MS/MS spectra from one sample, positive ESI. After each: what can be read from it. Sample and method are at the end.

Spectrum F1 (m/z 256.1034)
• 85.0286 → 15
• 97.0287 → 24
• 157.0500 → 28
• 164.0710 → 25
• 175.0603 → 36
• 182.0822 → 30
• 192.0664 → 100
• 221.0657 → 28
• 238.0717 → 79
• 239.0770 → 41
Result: Ion formula C8H18NO8+; adduct and structure open. Another ion of the same compound would help confirm this. RT = 6.9 min Collision energy 30.

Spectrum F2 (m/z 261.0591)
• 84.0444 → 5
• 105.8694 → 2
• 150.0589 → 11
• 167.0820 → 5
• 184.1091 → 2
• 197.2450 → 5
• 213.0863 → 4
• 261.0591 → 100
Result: Ion formula C8H14NaO8+; adduct and structure open. Another ion of the same compound would help confirm this. RT = 6.8 min Collision energy 30.

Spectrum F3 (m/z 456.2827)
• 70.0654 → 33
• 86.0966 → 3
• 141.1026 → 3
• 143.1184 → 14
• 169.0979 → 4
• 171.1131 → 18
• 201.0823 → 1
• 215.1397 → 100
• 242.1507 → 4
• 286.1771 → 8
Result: [M+H]+ of C21H37N5O6; a weak lead is CC(N)C(=O)NC(C)C(=O)N1CCCC1C(=O)NC(C(=O)NC(C(=O)O)C(C)C)C(C)C or something close to it. Likely class: Polypeptides. (p = 0.51). RT = 7.3 min Collision energy 30.
Fragment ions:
286.1771: C13H24N3O4+
242.1507: C11H20N3O3+
215.1397: C10H19N2O3+
171.1131: C8H15N2O2+
169.0979: C8H13N2O2+
143.1184: C7H15N2O+
70.0654: C4H8N+

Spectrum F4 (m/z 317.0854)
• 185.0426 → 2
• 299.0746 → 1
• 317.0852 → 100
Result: Best ion formula, uncertain: C11H18NaO9+. A better scan would help confirm this. (p = 0.69). RT = 7.7 min Collision energy 30.
Fragment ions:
317.0852: C11H18NaO9+ (precursor)
299.0746: C11H16NaO8+ (loss of H2O)
185.0426: C6H10NaO5+

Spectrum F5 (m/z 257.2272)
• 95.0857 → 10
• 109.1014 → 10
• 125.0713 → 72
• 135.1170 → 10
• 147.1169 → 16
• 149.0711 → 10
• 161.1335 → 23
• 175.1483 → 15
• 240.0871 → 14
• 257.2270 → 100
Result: Best ion formula, uncertain: C19H29+. RT = 6.8 min Collision energy 30.

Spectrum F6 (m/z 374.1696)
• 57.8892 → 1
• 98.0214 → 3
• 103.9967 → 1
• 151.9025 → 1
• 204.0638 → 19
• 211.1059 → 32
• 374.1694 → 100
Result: Best ion formula, uncertain: C17H25N3NaO5+. (p = 0.65). RT = 7.5 min Collision energy 30.
Fragment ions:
374.1694: C17H25N3NaO5+ (precursor)
211.1059: C8H16N2NaO3+
204.0638: C9H11NNaO3+
98.0214: C2H5NNaO2+

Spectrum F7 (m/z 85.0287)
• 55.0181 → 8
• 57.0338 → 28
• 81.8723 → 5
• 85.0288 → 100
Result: Ion C4H5O2+, likely [M+H]+ of C4H4O2; structure open. (p = 0.89). RT = 7.6 min Collision energy 30.
Candidates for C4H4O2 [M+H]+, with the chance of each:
2-oxabicyclo[1.1.1]pentan-4-one, O=C1C2CC1O2: 0.35
2(5H)-Furanone, O=C1C=CCO1: 0.27
3-methylideneoxirane-2-carbaldehyde, C=C1OC1C=O: 0.05
none of these: 0.33
Fragment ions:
85.0288: C4H5O2+ (precursor)
57.0338: C3H5O+ (loss of CO)
55.0181: C3H3O+ (loss of CH2O)

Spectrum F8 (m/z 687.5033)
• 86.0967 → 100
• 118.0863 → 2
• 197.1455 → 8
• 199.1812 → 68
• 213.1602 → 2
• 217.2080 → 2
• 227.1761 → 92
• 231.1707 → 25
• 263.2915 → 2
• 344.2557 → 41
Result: Best ion formula, uncertain: C34H67N6O8+. (p = 0.79). RT = 5.9 min Collision energy 30.
Candidates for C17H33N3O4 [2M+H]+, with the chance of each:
Leu-Leu-Val, CC(C)CC(N)C(=O)NC(CC(C)C)C(=O)NC(C(=O)O)C(C)C: 0.10
Leu-Ile-Val, CCC(C)C(NC(=O)C(N)CC(C)C)C(=O)NC(C(=O)O)C(C)C: 0.03
Ile-Leu-Val, CCC(C)C(N)C(=O)NC(CC(C)C)C(=O)NC(C(=O)O)C(C)C: 0.03
none of these: 0.84
Fragment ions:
344.2557: C17H34N3O4+
231.1707: C11H23N2O3+
227.1761: C12H23N2O2+
199.1812: C11H23N2O+
86.0967: C5H12N+

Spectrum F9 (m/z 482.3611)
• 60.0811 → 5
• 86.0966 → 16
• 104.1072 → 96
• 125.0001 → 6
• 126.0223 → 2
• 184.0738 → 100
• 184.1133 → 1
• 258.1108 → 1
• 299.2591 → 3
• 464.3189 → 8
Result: Likely the lipid LPC O-16:0 (C24H52NO6P, [M+H]+). (p = 0.89) The spectrum may be mixed. RT = 5.7 min Collision energy 30.
Fragment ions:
184.0738: C5H15NO4P+
125.0001: C2H6O4P+
104.1072: C5H14NO+
86.0966: C5H12N+
60.0811: C3H10N+

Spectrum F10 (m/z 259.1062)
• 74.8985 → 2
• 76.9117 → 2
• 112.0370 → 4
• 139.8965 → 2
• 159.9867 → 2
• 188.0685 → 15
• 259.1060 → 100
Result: [M+Na]+ of C12H16N2O3; a weak lead is Ala-phe, CC(N)C(=O)NC(Cc1ccccc1)C(=O)O or something close to it. (p = 0.51) The spectrum may be mixed. RT = 7.6 min Collision energy 30.
Candidates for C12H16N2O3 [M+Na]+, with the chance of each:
Ala-phe, CC(N)C(=O)NC(Cc1ccccc1)C(=O)O: 0.51
none of these: 0.49
Fragment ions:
259.1060: C12H16N2NaO3+ (precursor)
188.0685: C9H11NNaO2+ (loss of C3H5NO)
112.0370: C3H7NNaO2+

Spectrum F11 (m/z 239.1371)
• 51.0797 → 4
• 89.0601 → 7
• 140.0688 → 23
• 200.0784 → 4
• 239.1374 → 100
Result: Best ion formula, uncertain: C10H20N2NaO3+. (p = 0.81). RT = 7.5 min Collision energy 30.
Fragment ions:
239.1374: C10H20N2NaO3+ (precursor)
140.0688: C5H11NNaO2+ (loss of C5H9NO)
89.0601: C4H9O2+

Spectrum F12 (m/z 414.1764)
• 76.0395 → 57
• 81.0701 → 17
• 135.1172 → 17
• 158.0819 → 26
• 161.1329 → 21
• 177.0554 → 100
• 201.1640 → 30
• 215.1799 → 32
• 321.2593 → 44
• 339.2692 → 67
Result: Best ion formula, uncertain: C19H28NO9+. A better scan would help confirm this. (p = 0.78). RT = 6.1 min Collision energy 30.
Fragment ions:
215.1799: C16H23+
201.1640: C15H21+
177.0554: C10H9O3+
161.1329: C12H17+
158.0819: C7H12NO3+
135.1172: C10H15+
81.0701: C6H9+

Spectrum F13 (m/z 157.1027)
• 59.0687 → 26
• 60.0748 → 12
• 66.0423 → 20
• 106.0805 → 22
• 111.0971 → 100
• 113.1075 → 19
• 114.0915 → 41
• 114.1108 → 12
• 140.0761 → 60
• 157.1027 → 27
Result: Losses from the precursor: NH3 to 140.0761, CH2O2 to 111.0971. RT = 7.6 min Collision energy 30.

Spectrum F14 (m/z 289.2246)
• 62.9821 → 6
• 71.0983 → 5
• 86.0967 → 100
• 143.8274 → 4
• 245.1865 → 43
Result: Low-mass fragments fit 86.0967 C5H12N+. Commonly read as 86.0967 (leucine or isoleucine immonium), though other structures fit. Tentative formulas, best first: C13H29N4O3+, score 0.30. RT = 6.2 min Collision energy 30.

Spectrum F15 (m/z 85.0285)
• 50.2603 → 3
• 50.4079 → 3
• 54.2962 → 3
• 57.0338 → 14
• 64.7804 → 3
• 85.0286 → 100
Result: Best ion formula, uncertain: C4H5O2+. May be an in-source fragment. (p = 0.85). RT = 7.3 min Collision energy 30.
Fragment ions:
85.0286: C4H5O2+ (precursor)
57.0338: C3H5O+ (loss of CO)

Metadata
Sample origin: Homo sapiens
Acquired on: Thermo Q Exactive Plus Orbitrap
Sample metadata: method: HILIC, positive mode; material: jejunum lumen supernatant; time: time point 4; factor: Time point 4
Study: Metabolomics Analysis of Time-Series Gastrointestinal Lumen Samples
